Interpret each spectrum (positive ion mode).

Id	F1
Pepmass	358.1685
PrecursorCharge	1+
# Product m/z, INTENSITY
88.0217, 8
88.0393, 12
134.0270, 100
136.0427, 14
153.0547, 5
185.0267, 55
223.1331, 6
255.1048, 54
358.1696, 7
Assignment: Likely formula C17H27NO5S ([M+H]+, ion C17H28NO5S+). Retention 200 s.
Assigned peaks: m/z 358.1696 precursor | m/z 255.1048 C13H19O3S+ | m/z 223.1331 C13H19O3+ | m/z 185.0267 C8H9O3S+ | m/z 153.0547 C8H9O3+ | m/z 136.0427 C4H10NO2S+ | m/z 134.0270 C4H8NO2S+ | m/z 88.0393 C3H6NO2+ | m/z 88.0217 C3H6NS+

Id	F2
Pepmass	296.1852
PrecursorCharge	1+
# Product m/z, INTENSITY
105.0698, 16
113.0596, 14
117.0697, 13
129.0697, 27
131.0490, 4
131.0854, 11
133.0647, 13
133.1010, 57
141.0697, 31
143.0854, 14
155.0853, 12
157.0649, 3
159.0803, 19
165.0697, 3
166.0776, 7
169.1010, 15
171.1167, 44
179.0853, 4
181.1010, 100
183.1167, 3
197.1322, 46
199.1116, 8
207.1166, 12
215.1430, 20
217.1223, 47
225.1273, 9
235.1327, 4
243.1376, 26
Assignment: Likely formula C16H22O4 ([M+NH4]+, ion C16H26NO4+). Retention 214 s.
Assigned peaks: m/z 243.1376 C16H19O2+ (loss of 2 H2O + NH3) | m/z 225.1273 C16H17O+ (loss of H9NO3) | m/z 217.1223 C14H17O2+ (loss of C2H9NO2) | m/z 215.1430 C15H19O+ (loss of CH7NO3) | m/z 207.1166 C16H15+ (loss of H11NO4) | m/z 199.1116 C14H15O+ (loss of C2H11NO3) | m/z 197.1322 C15H17+ (loss of CH9NO4) | m/z 181.1010 C14H13+ | m/z 171.1167 C13H15+ | m/z 169.1010 C13H13+ | m/z 159.0803 C11H11O+ | m/z 155.0853 C12H11+ | m/z 143.0854 C11H11+ | m/z 141.0697 C11H9+ | m/z 133.1010 C10H13+ | m/z 133.0647 C9H9O+ | m/z 131.0854 C10H11+ | m/z 131.0490 C9H7O+ | m/z 129.0697 C10H9+ | m/z 117.0697 C9H9+ | m/z 113.0596 C6H9O2+ | m/z 105.0698 C8H9+

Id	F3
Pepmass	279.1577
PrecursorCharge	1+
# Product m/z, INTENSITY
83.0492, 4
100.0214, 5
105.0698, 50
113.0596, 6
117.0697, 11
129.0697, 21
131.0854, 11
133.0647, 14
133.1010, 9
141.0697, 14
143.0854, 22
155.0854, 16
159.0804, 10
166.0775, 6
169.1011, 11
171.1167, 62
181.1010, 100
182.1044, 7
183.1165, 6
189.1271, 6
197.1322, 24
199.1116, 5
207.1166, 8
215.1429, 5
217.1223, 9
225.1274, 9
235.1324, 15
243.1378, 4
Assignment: Ion formula probably C16H23O4+. This ion alone may not settle the call. Retention 216 s.
Assigned peaks: m/z 243.1378 C16H19O2+ (loss of 2 H2O) | m/z 235.1324 C14H19O3+ (loss of C2H4O) | m/z 225.1274 C16H17O+ (loss of 3 H2O) | m/z 217.1223 C14H17O2+ (loss of C2H6O2) | m/z 215.1429 C15H19O+ (loss of CH2O2 + H2O) | m/z 207.1166 C16H15+ (loss of H8O4) | m/z 199.1116 C14H15O+ (loss of C2H8O3) | m/z 197.1322 C15H17+ (loss of CH6O4) | m/z 189.1271 C13H17O+ (loss of C3H6O3) | m/z 183.1165 C14H15+ (loss of C2H8O4) | m/z 181.1010 C14H13+ (loss of C2H10O4) | m/z 171.1167 C13H15+ | m/z 169.1011 C13H13+ | m/z 159.0804 C11H11O+ | m/z 143.0854 C11H11+ | m/z 141.0697 C11H9+ | m/z 133.1010 C10H13+ | m/z 133.0647 C9H9O+ | m/z 131.0854 C10H11+ | m/z 129.0697 C10H9+ | m/z 117.0697 C9H9+ | m/z 113.0596 C6H9O2+ | m/z 105.0698 C8H9+ | m/z 83.0492 C5H7O+

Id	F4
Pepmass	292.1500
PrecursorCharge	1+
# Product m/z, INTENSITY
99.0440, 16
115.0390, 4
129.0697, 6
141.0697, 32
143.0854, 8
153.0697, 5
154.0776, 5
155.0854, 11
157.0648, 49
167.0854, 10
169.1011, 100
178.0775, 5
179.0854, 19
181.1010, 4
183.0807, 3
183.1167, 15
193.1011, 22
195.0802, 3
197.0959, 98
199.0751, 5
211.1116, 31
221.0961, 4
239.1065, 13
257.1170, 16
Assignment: Probably not a sample metabolite as such: calcium adduct ion, CaC11H28N2O2S+. Retention 212 s.

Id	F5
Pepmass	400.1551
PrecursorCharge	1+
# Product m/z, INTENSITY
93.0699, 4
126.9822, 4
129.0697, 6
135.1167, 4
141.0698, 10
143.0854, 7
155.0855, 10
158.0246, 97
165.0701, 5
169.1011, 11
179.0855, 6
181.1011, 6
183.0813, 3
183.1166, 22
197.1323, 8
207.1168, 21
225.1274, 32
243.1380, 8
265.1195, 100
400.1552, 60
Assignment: Ion formula probably C20H27NNaO4S+. This ion alone may not settle the call. Retention 210 s.
Assigned peaks: m/z 400.1552 precursor | m/z 265.1195 C16H18NaO2+ | m/z 197.1323 C15H17+ | m/z 183.1166 C14H15+ | m/z 158.0246 C4H9NNaO2S+ | m/z 143.0854 C11H11+ | m/z 141.0698 C11H9+ | m/z 135.1167 C10H15+ | m/z 129.0697 C10H9+ | m/z 126.9822 C3H4NaO2S+

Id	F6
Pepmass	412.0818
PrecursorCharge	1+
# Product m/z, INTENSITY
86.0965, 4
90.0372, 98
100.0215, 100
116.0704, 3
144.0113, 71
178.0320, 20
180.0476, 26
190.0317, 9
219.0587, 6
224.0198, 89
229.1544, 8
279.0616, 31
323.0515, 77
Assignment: Tentative formulas, best first: C16H18N3O8S+ (94% of fragment height). Retention 217 s.

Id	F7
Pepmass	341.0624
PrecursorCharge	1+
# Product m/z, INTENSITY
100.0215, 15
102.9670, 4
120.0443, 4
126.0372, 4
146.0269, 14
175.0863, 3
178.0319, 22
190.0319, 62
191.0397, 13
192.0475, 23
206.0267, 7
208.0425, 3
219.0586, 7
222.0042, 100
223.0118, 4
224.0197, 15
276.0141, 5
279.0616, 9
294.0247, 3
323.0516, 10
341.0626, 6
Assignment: Likely formula C14H16N2O4S2 ([M+H]+, ion C14H17N2O4S2+). Retention 214 s.
Assigned peaks: m/z 341.0626 precursor | m/z 323.0516 C14H15N2O3S2+ (loss of H2O) | m/z 279.0616 C13H15N2OS2+ (loss of CH2O3) | m/z 276.0141 C13H10NO2S2+ (loss of CH7NO2) | m/z 224.0197 C10H10NOS2+ | m/z 222.0042 C10H8NOS2+ | m/z 219.0586 C11H11N2OS+ | m/z 206.0267 C10H8NO2S+ | m/z 192.0475 C10H10NOS+ | m/z 191.0397 C10H9NOS+• | m/z 190.0319 C10H8NOS+ | m/z 178.0319 C9H8NOS+ | m/z 146.0269 C5H8NO2S+ | m/z 100.0215 C4H6NS+

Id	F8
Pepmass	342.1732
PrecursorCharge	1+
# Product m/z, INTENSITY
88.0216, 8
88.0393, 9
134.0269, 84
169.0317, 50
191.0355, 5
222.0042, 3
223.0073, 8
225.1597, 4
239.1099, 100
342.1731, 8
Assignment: Ion formula probably C17H28NO4S+. Retention 212 s.
Assigned peaks: m/z 342.1731 precursor | m/z 239.1099 C13H19O2S+ | m/z 169.0317 C8H9O2S+ | m/z 134.0269 C4H8NO2S+ | m/z 88.0393 C3H6NO2+ | m/z 88.0216 C3H6NS+

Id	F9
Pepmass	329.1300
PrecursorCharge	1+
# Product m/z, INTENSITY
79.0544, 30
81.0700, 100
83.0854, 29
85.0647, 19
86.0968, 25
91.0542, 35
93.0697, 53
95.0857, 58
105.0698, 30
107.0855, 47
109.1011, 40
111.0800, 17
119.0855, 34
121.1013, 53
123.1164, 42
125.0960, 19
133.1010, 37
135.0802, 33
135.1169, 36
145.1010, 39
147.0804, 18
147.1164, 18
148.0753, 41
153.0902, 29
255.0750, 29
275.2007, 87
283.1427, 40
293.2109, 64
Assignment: Fragments with one fitting formula: 147.1164 C11H15+, 145.1010 C11H13+, 135.1169 C10H15+, 135.0802 C9H11O+, 133.1010 C10H13+, 125.0960 C8H13O+, 123.1164 C9H15+, 121.1013 C9H13+, 119.0855 C9H11+, 109.1011 C8H13+, 107.0855 C8H11+, 105.0698 C8H9+, 95.0857 C7H11+, 93.0697 C7H9+, 91.0542 C7H7+, 86.0968 C5H12N+, 85.0647 C5H9O+, 83.0854 C6H11+, 81.0700 C6H9+, 79.0544 C6H7+. Commonly read as 91.0542 (benzyl or tropylium), 86.0968 (leucine or isoleucine immonium), though other structures fit. Retention 217 s.

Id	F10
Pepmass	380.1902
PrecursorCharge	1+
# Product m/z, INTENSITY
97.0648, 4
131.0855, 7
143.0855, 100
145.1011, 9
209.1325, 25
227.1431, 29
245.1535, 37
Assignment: Ion formula probably C20H30NO4S+. Retention 206 s.
Assigned peaks: m/z 245.1535 C16H21O2+ | m/z 227.1431 C16H19O+ | m/z 209.1325 C16H17+ | m/z 145.1011 C11H13+ | m/z 143.0855 C11H11+ | m/z 131.0855 C10H11+

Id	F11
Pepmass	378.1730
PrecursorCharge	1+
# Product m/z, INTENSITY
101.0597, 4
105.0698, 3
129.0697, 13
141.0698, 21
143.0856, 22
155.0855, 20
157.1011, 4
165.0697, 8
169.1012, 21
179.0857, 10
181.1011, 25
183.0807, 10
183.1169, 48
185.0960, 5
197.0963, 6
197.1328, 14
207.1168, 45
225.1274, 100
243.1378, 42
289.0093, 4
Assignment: Ion formula probably C20H28NO4S+. Retention 201 s.
Assigned peaks: m/z 243.1378 C16H19O2+ | m/z 225.1274 C16H17O+ | m/z 207.1168 C16H15+ | m/z 197.1328 C15H17+ | m/z 197.0963 C14H13O+ | m/z 185.0960 C13H13O+ | m/z 183.1169 C14H15+ | m/z 183.0807 C13H11O+ | m/z 181.1011 C14H13+ | m/z 179.0857 C14H11+ | m/z 169.1012 C13H13+ | m/z 165.0697 C13H9+ | m/z 155.0855 C12H11+ | m/z 143.0856 C11H11+ | m/z 141.0698 C11H9+ | m/z 129.0697 C10H9+ | m/z 101.0597 C5H9O2+

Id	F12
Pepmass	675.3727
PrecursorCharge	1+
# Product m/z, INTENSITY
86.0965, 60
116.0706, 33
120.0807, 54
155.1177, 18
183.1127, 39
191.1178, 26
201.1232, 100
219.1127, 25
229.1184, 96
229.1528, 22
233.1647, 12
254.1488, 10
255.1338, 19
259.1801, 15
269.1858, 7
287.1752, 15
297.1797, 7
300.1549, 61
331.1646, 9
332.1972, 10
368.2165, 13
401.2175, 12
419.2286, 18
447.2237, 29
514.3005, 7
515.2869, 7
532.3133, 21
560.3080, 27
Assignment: Fragments with one fitting formula: 155.1177 C8H15N2O+, 120.0807 C8H10N+, 116.0706 C5H10NO2+, 86.0965 C5H12N+. Commonly read as 120.0807 (phenylalanine immonium), 86.0965 (leucine or isoleucine immonium), though other structures fit. Retention 209 s.

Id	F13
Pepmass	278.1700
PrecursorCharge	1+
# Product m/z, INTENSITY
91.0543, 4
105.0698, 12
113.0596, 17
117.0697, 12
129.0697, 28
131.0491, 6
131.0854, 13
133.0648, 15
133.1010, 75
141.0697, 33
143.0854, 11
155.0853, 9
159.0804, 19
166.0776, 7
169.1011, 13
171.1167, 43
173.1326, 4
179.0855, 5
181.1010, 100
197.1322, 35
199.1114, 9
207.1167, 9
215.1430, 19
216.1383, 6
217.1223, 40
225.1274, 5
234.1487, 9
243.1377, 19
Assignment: Fragments with one fitting formula: 171.1167 C13H15+, 143.0854 C11H11+, 133.1010 C10H13+, 131.0854 C10H11+, 129.0697 C10H9+, 117.0697 C9H9+, 113.0596 C6H9O2+, 105.0698 C8H9+. Retention 215 s.

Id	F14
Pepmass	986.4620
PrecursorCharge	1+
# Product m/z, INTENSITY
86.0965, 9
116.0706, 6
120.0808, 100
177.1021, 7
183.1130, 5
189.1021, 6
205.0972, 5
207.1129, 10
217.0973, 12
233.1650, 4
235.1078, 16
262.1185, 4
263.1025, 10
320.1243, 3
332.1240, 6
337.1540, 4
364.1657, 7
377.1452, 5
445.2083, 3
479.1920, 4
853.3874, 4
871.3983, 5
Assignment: Fragments with one fitting formula: 120.0808 C8H10N+, 116.0706 C5H10NO2+, 86.0965 C5H12N+. Commonly read as 120.0808 (phenylalanine immonium), though other structures fit. Retention 206 s.

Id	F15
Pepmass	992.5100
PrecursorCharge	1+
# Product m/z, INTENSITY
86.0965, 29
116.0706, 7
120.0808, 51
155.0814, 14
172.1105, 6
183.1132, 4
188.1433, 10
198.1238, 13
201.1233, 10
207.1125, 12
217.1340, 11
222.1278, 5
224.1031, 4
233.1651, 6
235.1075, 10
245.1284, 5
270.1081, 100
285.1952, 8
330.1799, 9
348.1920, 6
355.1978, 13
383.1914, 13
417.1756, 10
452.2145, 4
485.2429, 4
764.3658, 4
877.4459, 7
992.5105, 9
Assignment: Fragments with one fitting formula: 155.0814 C7H11N2O2+, 120.0808 C8H10N+, 116.0706 C5H10NO2+, 86.0965 C5H12N+. Commonly read as 120.0808 (phenylalanine immonium), 86.0965 (leucine or isoleucine immonium), though other structures fit. Retention 202 s.

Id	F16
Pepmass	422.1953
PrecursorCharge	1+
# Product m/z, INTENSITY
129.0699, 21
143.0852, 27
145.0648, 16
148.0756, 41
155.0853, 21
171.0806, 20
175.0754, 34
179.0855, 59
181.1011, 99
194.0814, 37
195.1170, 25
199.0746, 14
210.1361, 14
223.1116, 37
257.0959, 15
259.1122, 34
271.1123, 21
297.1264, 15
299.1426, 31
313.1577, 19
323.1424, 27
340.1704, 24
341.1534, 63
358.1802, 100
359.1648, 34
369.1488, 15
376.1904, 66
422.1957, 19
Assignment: Ion formula probably C25H28NO5+. This ion alone may not settle the call. Retention 205 s.
Assigned peaks: m/z 422.1957 precursor | m/z 376.1904 C24H26NO3+ (loss of CH2O2) | m/z 369.1488 C25H21O3+ (loss of 2 H2O + NH3) | m/z 359.1648 C24H23O3+ (loss of CH5NO2) | m/z 358.1802 C24H24NO2+ (loss of CH2O2 + H2O) | m/z 341.1534 C24H21O2+ (loss of CH7NO3) | m/z 340.1704 C24H22NO+ (loss of CH6O4) | m/z 323.1424 C24H19O+ (loss of CH9NO4) | m/z 313.1577 C23H21O+ | m/z 299.1426 C22H19O+ | m/z 297.1264 C22H17O+ | m/z 271.1123 C20H15O+ | m/z 259.1122 C19H15O+ | m/z 257.0959 C19H13O+ | m/z 223.1116 C16H15O+ | m/z 199.0746 C13H11O2+ | m/z 195.1170 C15H15+ | m/z 194.0814 C10H12NO3+ | m/z 181.1011 C14H13+ | m/z 179.0855 C14H11+ | m/z 175.0754 C11H11O2+ | m/z 171.0806 C12H11O+ | m/z 155.0853 C12H11+ | m/z 148.0756 C9H10NO+ | m/z 145.0648 C10H9O+ | m/z 143.0852 C11H11+ | m/z 129.0699 C10H9+

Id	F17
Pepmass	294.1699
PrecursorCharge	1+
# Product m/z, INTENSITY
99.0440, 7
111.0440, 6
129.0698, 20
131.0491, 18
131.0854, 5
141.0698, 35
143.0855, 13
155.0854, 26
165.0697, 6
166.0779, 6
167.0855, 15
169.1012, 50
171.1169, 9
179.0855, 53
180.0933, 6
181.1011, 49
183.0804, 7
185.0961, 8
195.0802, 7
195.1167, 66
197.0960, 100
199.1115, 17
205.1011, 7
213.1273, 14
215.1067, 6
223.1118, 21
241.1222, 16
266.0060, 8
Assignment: Likely formula C16H20O4 ([M+NH4]+, ion C16H24NO4+). Retention 207 s.
Assigned peaks: m/z 241.1222 C16H17O2+ (loss of 2 H2O + NH3) | m/z 223.1118 C16H15O+ (loss of H9NO3) | m/z 215.1067 C14H15O2+ (loss of C2H9NO2) | m/z 213.1273 C15H17O+ (loss of CH7NO3) | m/z 205.1011 C16H13+ (loss of H11NO4) | m/z 199.1115 C14H15O+ (loss of C2H9NO3) | m/z 197.0960 C14H13O+ (loss of C2H11NO3) | m/z 195.1167 C15H15+ (loss of CH9NO4) | m/z 195.0802 C14H11O+ (loss of C2H13NO3) | m/z 185.0961 C13H13O+ | m/z 183.0804 C13H11O+ | m/z 181.1011 C14H13+ | m/z 179.0855 C14H11+ | m/z 171.1169 C13H15+ | m/z 169.1012 C13H13+ | m/z 167.0855 C13H11+ | m/z 165.0697 C13H9+ | m/z 155.0854 C12H11+ | m/z 143.0855 C11H11+ | m/z 141.0698 C11H9+ | m/z 131.0854 C10H11+ | m/z 131.0491 C9H7O+ | m/z 129.0698 C10H9+ | m/z 111.0440 C6H7O2+ | m/z 99.0440 C5H7O2+

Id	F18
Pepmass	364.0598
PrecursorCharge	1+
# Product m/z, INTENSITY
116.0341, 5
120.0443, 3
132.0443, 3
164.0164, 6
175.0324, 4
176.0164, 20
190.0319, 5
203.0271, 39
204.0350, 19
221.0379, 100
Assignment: Likely formula C15H13N3O6S ([M+H]+, ion C15H14N3O6S+). Retention 220 s.
Assigned peaks: m/z 221.0379 C10H9N2O2S+ | m/z 204.0350 C10H8N2OS+• | m/z 203.0271 C10H7N2OS+ | m/z 190.0319 C10H8NOS+ | m/z 176.0164 C9H6NOS+ | m/z 175.0324 C9H7N2S+ | m/z 164.0164 C8H6NOS+ | m/z 116.0341 C4H6NO3+

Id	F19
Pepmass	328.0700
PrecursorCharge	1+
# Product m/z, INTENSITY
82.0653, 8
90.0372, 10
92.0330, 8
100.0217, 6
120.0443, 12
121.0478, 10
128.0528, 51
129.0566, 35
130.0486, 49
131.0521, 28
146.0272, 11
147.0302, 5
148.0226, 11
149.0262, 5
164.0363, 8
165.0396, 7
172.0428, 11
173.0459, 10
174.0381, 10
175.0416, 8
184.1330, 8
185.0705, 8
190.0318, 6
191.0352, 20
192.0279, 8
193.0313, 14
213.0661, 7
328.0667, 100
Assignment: Fragments with one fitting formula: 82.0653 C5H8N+. Retention 213 s.

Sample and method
Species: Pseudomonas
MS platform: Q Exactive
Fraction: 1
Project: Fractions Pseudomonas
Keywords: Bioactivity guided fractionation
